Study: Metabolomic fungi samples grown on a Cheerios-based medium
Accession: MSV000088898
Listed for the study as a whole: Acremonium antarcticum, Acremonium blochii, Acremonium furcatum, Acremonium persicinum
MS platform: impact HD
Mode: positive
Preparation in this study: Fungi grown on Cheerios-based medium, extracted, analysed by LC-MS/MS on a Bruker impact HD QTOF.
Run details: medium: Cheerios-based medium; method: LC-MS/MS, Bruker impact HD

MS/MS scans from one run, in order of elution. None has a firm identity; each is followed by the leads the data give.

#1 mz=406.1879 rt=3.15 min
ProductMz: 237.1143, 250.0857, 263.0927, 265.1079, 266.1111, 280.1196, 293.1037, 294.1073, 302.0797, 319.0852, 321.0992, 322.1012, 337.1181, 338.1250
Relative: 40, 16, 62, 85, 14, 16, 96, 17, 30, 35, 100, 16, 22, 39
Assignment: Losses from the precursor: C5H8 to 338.1250. Formula candidates: C20H29N3O4P+ (89% of fragment height).

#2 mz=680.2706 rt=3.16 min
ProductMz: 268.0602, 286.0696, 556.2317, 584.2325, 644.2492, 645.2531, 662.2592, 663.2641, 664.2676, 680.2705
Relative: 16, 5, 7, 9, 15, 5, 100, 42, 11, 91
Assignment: Losses from the precursor: H2O to 662.2592, 2 H2O to 644.2492. Formula candidates: C34H41F3NO10+ (98% of fragment height). Top candidate: [M+H]+ of C34H40F3NO10. Under C34H41F3NO10+: assigned ions: 662.2592 C34H39F3NO9+, 644.2492 C34H37F3NO8+.

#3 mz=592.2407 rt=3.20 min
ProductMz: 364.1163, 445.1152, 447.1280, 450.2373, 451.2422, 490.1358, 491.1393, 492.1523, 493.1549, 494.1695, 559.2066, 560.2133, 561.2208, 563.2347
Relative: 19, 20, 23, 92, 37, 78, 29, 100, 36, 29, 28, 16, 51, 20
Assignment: Losses from the precursor: CH4O to 560.2133. Formula candidates: C29H38NO12+ (94% of fragment height); C30H42NO7S2+ (100% of fragment height).

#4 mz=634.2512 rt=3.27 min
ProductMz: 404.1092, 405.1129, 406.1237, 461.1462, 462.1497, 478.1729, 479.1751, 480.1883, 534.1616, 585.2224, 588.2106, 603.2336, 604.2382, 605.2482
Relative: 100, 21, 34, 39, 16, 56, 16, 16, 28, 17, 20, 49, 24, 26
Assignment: Losses from the precursor: C2H6O to 588.2106. Formula candidates: C31H40NO13+ (95% of fragment height).

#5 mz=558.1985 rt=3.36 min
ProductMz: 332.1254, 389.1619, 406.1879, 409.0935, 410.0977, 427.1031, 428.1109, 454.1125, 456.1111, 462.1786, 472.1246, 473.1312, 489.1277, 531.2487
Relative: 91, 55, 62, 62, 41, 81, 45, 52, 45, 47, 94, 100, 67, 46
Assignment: Formula candidates: C28H32NO11+ (95% of fragment height).

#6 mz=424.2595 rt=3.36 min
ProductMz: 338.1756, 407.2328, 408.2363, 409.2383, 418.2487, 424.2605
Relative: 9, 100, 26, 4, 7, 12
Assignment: Best ion formula, uncertain: C25H34N3O3+.
Assigned peaks: 424.2605: precursor; 407.2328: C25H31N2O3+; 338.1756: C21H24NO3+

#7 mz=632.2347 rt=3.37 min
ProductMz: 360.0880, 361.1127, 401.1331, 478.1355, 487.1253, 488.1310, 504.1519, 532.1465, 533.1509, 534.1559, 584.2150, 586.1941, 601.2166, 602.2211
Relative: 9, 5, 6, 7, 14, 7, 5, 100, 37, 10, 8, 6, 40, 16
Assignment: Formula candidates: C31H38NO13+ (97% of fragment height).

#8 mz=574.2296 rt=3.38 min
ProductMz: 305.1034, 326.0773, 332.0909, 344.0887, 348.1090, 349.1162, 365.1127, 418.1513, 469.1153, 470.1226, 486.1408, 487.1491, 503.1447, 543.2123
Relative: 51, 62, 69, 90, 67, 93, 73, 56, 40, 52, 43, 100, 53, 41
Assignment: Formula candidates: C29H36NO11+ (96% of fragment height).
